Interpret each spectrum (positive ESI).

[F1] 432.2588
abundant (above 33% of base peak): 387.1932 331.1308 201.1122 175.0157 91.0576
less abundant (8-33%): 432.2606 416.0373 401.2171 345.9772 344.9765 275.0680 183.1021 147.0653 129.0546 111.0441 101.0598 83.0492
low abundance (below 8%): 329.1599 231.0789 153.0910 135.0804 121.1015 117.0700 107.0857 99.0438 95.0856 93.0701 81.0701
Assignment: Tentative composition C21H38NO8+. A better scan would help confirm this. Much of the strong signal is not assigned to this ion. Eluted at 9.6 min.

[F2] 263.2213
abundant (above 33% of base peak): 151.0966 [C6H15O4+] 89.0598
less abundant (8-33%): 189.0735 175.0577 133.0860 109.1012 [C8H13+]
low abundance (below 8%): 245.1899 245.1555 203.0882 187.1119 177.0729 161.0421 107.0703 [C4H11O3+] 95.0856 [C7H11+] 83.0857 [C6H11+]
Assignment: [M+H]+ of C14H30O4; a weak lead is 2-[2-(2-octoxyethoxy)ethoxy]ethanol, CCCCCCCCOCCOCCOCCO or something close to it. Class: Organooxygen compounds. Confidence 0.50. Eluted at 9.6 min.
Possible structures for C14H30O4 [M+H]+ (probability): 2-[2-(2-octoxyethoxy)ethoxy]ethanol, CCCCCCCCOCCOCCOCCO 0.14; something else 0.86

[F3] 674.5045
abundant (above 33% of base peak): 175.1329 [C9H19O3+] 117.0910 [C6H13O2+]
less abundant (8-33%): 233.1749 [C12H25O4+] 115.0754 [C6H11O2+]
low abundance (below 8%): 101.0962 [C6H13O+] 99.0805 [C6H11O+]
Assignment: Likely PPG (11), CC(O)COC(C)COC(C)COC(C)COC(C)COC(C)COC(C)COC(C)COC(C)COC(C)COC(C)CO (C33H68O12, [M+NH4]+). Class: Organooxygen compounds. Confidence 0.71. Eluted at 9.6 min.
Possible structures for C33H68O12 [M+NH4]+ (probability): PPG (11), CC(O)COC(C)COC(C)COC(C)COC(C)COC(C)COC(C)COC(C)COC(C)COC(C)COC(C)CO 0.71; something else 0.29

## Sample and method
Source given for the study: environmental samples
Acquired on: Q Exactive
Study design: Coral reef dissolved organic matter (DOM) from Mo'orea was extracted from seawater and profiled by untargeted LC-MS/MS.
Method: Q Exactive LC-MS/MS, PPL extract
Setting: coral reef, Mo'orea
Material: seawater DOM (PPL extract)
Title: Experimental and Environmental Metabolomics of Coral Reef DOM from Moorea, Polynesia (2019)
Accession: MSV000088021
